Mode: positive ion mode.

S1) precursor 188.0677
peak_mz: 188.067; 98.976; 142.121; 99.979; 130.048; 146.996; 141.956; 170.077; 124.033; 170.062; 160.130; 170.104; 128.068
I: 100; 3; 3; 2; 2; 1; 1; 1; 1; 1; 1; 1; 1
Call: Composition C9H11NNaO2+; not identified further. This ion alone may not settle the call. Observed at 0.7 min.

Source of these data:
Sample origin: Aspergillus sydowii
MS platform: TripleTOF 5600
Method: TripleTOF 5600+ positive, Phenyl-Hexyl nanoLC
Time: 4 days
Material: culture supernatant
Treatment: 1 M NaCl (optimal)
Strain: EXF-12860
Project: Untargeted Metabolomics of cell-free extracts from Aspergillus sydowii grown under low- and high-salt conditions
